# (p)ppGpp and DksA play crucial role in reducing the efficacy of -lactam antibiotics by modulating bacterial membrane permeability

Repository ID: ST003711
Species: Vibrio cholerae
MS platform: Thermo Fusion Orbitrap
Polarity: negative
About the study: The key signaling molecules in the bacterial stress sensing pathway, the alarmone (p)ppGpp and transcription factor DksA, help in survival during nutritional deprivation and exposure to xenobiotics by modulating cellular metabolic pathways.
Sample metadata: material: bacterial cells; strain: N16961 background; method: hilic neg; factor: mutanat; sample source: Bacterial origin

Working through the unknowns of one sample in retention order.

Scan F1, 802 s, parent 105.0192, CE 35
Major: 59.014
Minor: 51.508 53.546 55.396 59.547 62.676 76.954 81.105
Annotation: Composition C3H5O4-; not identified further. Estimated probability 1.00.
Annotated peaks: 59.014: C2H3O2- (CH2O2 lost)

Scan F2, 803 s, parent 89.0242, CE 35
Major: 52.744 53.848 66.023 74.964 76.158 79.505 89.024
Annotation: Composition C3H5O3-; not identified further. Possibly formed in the source. Much of the strong signal is not assigned to this ion.

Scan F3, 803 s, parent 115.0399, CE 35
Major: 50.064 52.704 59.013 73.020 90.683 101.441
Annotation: Ion formula probably C5H7O3-. Much of the strong signal is not assigned to this ion. The spectrum may be mixed.

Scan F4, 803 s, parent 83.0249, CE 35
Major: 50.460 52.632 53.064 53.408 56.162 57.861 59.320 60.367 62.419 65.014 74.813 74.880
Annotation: Ion formula probably C3H3N2O-. A better scan would help confirm this. Much of the strong signal is not assigned to this ion.

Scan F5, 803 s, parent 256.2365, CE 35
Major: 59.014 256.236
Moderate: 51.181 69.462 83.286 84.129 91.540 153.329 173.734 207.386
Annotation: Composition C16H31O2-; not identified further. What was isolated is the M+1 isotope of that ion. Estimated probability 0.98.

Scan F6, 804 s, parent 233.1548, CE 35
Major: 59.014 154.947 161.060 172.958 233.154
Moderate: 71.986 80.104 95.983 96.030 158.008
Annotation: Ion formula probably C15H21O2-. Much of the strong signal is not assigned to this ion.

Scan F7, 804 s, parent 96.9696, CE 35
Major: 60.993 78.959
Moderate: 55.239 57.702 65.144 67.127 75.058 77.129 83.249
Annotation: Ion formula probably CH2ClO3-. A better scan would help confirm this. Estimated probability 0.88.
Annotated peaks: 60.993: CHO3- (HCl lost); 78.959: CClO2- (H2O lost)

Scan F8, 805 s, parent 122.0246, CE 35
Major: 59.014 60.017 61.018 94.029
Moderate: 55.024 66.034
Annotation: Ion C6H4NO2-, likely [M-H]- of C6H5NO2; structure open.

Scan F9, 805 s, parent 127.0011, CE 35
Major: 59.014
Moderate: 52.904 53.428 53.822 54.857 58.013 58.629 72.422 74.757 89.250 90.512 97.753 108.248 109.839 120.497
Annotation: Composition C3H4NaO4-; not identified further. Another ion of the same compound would help confirm this. Much of the strong signal is not assigned to this ion.

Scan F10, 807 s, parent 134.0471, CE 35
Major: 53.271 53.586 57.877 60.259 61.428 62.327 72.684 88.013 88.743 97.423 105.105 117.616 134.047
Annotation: Ion formula probably C5H4N5-. A better scan would help confirm this. Much of the strong signal is not assigned to this ion.

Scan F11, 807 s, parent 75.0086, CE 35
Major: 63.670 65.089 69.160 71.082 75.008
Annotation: Composition C2H3O3-; not identified further. Possibly formed in the source. Much of the strong signal is not assigned to this ion.

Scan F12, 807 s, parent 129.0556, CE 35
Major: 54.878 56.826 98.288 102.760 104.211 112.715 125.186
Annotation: Ion formula probably C6H9O3-. A better scan would help confirm this. Much of the strong signal is not assigned to this ion.

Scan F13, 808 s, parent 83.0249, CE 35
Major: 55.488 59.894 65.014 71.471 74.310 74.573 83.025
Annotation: Ion formula probably C3H3N2O-. A better scan would help confirm this. Much of the strong signal is not assigned to this ion.

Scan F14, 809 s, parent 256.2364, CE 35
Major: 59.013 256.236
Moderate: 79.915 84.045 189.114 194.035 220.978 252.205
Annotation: Composition C16H31O2-; not identified further. What was isolated is the M+1 isotope of that ion. Estimated probability 0.98.

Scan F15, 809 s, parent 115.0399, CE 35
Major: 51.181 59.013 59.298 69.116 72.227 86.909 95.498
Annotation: Composition C5H7O3-; not identified further. A better scan would help confirm this. Much of the strong signal is not assigned to this ion. The spectrum may be mixed.

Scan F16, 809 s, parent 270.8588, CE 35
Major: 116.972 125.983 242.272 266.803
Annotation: Likely inorganic or metal-containing ion. Estimated probability 0.65.

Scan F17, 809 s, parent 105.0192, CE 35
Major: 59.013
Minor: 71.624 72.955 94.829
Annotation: Composition C3H5O4-; not identified further. Estimated probability 1.00.
Annotated peaks: 59.013: C2H3O2- (CH2O2 lost)

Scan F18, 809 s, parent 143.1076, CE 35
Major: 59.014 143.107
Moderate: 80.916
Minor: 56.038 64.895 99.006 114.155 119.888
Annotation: Ion C8H15O2-, likely [M-H]- of C8H16O2; structure open. Estimated probability 0.79.
Annotated peaks: 59.014: C2H3O2- (C6H12 lost); 143.107: C8H15O2- (precursor)
Ranked candidates for C8H16O2 [M-H]-: octanoate, CCCCCCCC(=O)O 33%; Hexyl acetate, CCCCCCOC(C)=O 4%; not listed 63%

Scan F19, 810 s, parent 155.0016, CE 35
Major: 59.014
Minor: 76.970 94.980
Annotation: Ion formula probably C3H7O5S-. This spectrum alone may not be enough to confirm it. Estimated probability 0.84.
Annotated peaks: 59.014: C2H3O2- (CH4O3S lost)
Ranked candidates for C3H8O5S [M-H]-: LLQ, O=S(=O)(O)CC(O)CO 45%; 2,2-dihydroxypropane-1-sulfonic acid, CC(O)(O)CS(=O)(=O)O 3%; not listed 52%

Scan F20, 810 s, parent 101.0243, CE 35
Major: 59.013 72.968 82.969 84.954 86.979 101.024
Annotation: Composition C4H5O3-; not identified further. Much of the strong signal is not assigned to this ion.

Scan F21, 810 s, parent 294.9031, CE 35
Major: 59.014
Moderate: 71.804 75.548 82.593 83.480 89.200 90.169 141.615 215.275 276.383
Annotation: Reads as salt cluster ion (C4H6O8ClK2-). A better scan would help confirm this. Estimated probability 0.95.

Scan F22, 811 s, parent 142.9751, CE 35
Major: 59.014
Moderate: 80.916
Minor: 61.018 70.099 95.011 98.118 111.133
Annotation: Ion formula probably C2H4ClO5-. Another ion of the same compound would help confirm this. Estimated probability 0.85. The spectrum may be mixed.

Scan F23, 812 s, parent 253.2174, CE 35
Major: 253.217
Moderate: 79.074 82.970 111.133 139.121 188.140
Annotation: Ion formula probably C16H29O2-.

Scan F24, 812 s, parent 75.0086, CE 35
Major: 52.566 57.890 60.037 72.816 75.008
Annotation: Ion formula probably C2H3O3-. Possibly formed in the source. Much of the strong signal is not assigned to this ion.

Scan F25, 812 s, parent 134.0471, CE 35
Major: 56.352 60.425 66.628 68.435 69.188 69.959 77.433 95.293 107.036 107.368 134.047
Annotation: Composition C5H4N5-; not identified further. A better scan would help confirm this. Much of the strong signal is not assigned to this ion.
